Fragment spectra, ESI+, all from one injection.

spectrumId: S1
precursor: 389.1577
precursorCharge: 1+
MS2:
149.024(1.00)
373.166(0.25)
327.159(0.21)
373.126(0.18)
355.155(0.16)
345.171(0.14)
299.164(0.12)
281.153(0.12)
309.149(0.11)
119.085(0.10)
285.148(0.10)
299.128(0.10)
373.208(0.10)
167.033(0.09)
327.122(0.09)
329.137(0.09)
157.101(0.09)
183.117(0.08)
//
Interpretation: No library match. Formula: undetermined. Small ions: 157.101 C12H13+, 119.085 C9H11+. RT 325 s.

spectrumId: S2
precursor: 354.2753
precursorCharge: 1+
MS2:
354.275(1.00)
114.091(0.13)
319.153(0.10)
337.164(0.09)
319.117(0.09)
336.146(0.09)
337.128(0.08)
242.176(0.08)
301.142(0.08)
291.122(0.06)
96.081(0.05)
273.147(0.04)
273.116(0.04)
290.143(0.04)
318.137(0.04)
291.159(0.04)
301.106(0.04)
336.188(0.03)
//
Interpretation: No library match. Formula: undetermined. Small ions: 114.091 C6H12NO+, 96.081 C6H10N+. RT 306 s.

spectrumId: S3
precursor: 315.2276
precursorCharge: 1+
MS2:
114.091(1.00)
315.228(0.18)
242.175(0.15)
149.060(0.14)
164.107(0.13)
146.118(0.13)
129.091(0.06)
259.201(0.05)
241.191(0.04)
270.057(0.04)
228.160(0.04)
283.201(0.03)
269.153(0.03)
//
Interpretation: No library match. Formula: undetermined. Small ions: 146.118 C7H16NO2+, 129.091 C7H13O2+, 114.091 C6H12NO+. RT 330 s.

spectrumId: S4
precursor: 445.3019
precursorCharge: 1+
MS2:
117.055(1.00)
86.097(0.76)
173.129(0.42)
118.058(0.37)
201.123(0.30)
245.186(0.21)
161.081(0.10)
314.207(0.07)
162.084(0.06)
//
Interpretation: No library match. Formula: undetermined. Small ions: 173.129 C8H17N2O2+, 161.081 C7H13O4+, 117.055 C5H9O3+, 86.097 C5H12N+. RT 316 s.

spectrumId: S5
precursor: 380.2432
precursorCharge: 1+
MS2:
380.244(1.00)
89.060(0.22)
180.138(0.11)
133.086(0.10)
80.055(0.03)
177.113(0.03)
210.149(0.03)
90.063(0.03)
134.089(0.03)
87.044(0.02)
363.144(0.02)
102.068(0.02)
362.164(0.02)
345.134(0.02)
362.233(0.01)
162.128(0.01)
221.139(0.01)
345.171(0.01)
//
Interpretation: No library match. Formula: undetermined. Small ions: 162.128 C11H16N+, 133.086 C6H13O3+, 89.060 C4H9O2+, 87.044 C4H7O2+. RT 299 s.

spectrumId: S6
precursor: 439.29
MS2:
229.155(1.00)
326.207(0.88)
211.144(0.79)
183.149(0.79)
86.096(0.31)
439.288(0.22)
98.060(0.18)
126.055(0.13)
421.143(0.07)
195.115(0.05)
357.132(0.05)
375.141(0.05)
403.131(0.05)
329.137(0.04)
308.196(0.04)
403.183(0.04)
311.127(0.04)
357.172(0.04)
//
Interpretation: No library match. Formula: undetermined. Small ions: 126.055 C6H8NO2+, 98.060 C5H8NO+, 86.096 C5H12N+. RT 280 s.

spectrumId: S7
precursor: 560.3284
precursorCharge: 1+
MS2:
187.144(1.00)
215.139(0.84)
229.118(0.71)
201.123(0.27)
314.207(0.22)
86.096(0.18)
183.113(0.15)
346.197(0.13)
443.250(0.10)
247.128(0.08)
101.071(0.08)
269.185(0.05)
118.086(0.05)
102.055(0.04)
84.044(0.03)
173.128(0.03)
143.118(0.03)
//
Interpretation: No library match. Formula: undetermined. Small ions: 101.071 C4H9N2O+, 86.096 C5H12N+. RT 265 s.

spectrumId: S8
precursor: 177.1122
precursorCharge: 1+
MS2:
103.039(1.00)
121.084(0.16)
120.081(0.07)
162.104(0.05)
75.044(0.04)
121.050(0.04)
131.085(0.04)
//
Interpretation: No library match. Formula: undetermined. Small ions: 120.081 C8H10N+, 103.039 C4H7O3+. RT 317 s.

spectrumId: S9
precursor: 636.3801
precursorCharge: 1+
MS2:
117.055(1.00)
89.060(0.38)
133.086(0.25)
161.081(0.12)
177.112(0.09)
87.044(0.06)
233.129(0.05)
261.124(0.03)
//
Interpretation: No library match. Formula: undetermined. Small ions: 161.081 C7H13O4+, 133.086 C6H13O3+, 117.055 C5H9O3+, 89.060 C4H9O2+, 87.044 C4H7O2+. RT 317 s.

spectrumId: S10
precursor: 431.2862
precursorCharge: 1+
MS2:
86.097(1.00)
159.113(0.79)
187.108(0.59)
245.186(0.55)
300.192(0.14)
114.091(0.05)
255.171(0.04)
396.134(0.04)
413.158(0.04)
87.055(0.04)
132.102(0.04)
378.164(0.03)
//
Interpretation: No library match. Formula: undetermined. Small ions: 159.113 C7H15N2O2+, 114.091 C6H12NO+, 86.097 C5H12N+. RT 285 s.

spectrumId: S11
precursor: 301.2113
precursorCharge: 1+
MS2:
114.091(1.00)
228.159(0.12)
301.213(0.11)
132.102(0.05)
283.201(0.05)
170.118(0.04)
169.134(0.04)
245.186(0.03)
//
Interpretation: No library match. Formula: undetermined. Small ions: 132.102 C6H14NO2+, 114.091 C6H12NO+. RT 262 s.

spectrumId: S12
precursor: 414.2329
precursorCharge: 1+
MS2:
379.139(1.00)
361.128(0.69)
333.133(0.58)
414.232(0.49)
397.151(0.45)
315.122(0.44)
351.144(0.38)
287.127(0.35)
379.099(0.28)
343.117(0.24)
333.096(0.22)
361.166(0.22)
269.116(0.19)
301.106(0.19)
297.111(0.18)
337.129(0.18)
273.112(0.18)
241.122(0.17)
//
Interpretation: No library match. Formula: undetermined. RT 256 s.

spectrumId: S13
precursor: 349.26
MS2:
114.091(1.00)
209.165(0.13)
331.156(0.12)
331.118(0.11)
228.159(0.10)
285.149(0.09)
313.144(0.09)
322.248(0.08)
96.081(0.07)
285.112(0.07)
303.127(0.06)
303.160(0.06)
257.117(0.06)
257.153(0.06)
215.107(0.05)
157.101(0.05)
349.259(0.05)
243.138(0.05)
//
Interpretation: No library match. Formula: undetermined. Small ions: 157.101 C12H13+, 114.091 C6H12NO+, 96.081 C6H10N+. RT 284 s.

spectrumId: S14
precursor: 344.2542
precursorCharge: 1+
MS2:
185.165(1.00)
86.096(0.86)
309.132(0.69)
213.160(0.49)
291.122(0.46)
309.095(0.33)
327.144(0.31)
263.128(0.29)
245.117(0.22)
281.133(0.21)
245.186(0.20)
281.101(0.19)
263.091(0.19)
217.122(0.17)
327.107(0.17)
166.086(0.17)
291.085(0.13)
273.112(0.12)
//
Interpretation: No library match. Formula: undetermined. Small ions: 86.096 C5H12N+. RT 273 s.

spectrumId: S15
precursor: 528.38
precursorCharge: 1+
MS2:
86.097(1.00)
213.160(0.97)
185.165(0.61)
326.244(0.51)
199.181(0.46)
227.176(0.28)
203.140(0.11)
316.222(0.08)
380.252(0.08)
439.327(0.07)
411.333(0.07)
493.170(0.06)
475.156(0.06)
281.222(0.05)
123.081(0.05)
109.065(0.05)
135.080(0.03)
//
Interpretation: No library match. Formula: undetermined. Small ions: 123.081 C8H11O+, 109.065 C7H9O+, 86.097 C5H12N+. RT 322 s.

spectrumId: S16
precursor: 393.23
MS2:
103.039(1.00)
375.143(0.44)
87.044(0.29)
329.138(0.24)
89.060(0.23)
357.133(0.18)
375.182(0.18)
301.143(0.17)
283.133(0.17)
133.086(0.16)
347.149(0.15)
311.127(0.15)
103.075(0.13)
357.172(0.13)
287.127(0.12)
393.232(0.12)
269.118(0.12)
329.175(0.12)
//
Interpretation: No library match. Formula: undetermined. Small ions: 133.086 C6H13O3+, 103.075 C5H11O2+, 103.039 C4H7O3+, 89.060 C4H9O2+, 87.044 C4H7O2+. RT 313 s.

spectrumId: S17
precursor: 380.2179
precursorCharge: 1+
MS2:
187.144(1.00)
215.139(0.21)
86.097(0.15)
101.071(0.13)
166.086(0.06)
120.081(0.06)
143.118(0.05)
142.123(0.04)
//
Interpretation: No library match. Formula: undetermined. Small ions: 143.118 C7H15N2O+, 120.081 C8H10N+, 101.071 C4H9N2O+, 86.097 C5H12N+. RT 283 s.

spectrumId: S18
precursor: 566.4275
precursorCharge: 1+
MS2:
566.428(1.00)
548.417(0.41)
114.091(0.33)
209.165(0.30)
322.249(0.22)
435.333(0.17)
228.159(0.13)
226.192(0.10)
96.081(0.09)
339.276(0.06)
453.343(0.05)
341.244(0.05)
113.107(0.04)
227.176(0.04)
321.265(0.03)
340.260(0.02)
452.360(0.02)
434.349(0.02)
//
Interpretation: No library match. Formula: undetermined. Small ions: 114.091 C6H12NO+, 113.107 C6H13N2+, 96.081 C6H10N+. RT 295 s.

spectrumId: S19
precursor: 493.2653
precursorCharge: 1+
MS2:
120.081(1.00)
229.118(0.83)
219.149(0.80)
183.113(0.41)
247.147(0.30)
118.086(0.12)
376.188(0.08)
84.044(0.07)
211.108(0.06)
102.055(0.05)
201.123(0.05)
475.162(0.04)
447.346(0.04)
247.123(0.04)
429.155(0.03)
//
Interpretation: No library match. Formula: undetermined. Small ions: 120.081 C8H10N+, 118.086 C5H12NO2+, 84.044 C4H6NO+. RT 256 s.

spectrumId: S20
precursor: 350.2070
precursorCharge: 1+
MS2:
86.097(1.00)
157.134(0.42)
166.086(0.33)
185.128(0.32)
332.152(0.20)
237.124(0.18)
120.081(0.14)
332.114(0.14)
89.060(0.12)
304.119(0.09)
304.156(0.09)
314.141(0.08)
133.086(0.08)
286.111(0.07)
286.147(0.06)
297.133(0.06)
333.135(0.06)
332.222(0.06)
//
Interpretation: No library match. Formula: undetermined. Small ions: 157.134 C8H17N2O+, 133.086 C6H13O3+, 120.081 C8H10N+, 89.060 C4H9O2+, 86.097 C5H12N+. RT 271 s.

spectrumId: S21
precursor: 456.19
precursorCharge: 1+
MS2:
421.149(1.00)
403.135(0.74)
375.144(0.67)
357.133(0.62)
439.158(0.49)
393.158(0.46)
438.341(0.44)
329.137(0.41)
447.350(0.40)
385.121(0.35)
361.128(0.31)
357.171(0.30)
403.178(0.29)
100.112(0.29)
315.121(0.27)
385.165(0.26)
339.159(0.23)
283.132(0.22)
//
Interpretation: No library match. Formula: undetermined. Small ions: 100.112 C6H14N+. RT 282 s.

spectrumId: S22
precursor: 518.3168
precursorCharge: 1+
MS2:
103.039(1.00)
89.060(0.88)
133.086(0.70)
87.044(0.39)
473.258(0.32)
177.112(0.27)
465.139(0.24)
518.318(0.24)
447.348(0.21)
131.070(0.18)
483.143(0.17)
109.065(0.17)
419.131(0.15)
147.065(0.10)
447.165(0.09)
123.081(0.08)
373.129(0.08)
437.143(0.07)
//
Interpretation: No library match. Formula: undetermined. Small ions: 133.086 C6H13O3+, 131.070 C6H11O3+, 123.081 C8H11O+, 109.065 C7H9O+, 103.039 C4H7O3+, 89.060 C4H9O2+, 87.044 C4H7O2+. RT 253 s.

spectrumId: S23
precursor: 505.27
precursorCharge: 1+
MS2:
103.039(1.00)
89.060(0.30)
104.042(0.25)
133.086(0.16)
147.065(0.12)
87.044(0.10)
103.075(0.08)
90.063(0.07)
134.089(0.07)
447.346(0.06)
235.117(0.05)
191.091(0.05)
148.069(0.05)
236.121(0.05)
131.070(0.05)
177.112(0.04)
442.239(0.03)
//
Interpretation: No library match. Formula: undetermined. Small ions: 133.086 C6H13O3+, 103.075 C5H11O2+, 103.039 C4H7O3+, 89.060 C4H9O2+, 87.044 C4H7O2+. RT 259 s.

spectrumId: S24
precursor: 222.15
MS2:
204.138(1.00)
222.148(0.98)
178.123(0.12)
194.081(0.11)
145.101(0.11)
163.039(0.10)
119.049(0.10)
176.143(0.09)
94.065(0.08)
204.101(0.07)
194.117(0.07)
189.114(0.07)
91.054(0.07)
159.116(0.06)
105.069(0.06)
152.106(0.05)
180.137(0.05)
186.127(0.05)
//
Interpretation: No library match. Formula: undetermined. Small ions: 145.101 C11H13+, 105.069 C8H9+, 94.065 C6H8N+, 91.054 C7H7+. RT 260 s.

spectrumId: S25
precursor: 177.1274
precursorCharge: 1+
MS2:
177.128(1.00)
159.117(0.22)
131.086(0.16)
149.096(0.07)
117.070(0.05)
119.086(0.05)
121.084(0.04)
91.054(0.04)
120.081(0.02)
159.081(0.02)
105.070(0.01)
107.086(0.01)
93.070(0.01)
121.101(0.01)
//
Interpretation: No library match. Formula: undetermined. Small ions: 159.117 C12H15+, 149.096 C10H13O+, 131.086 C10H11+, 120.081 C8H10N+, 119.086 C9H11+, 117.070 C9H9+, 91.054 C7H7+. RT 323 s.

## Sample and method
Source given for the study: environmental samples
Mass spectrometer: Q Exactive
Setting: coral reef
Material: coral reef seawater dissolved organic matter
Extract: PPL solid phase extraction
Dataset: Coral Reef DOM - HRAMP
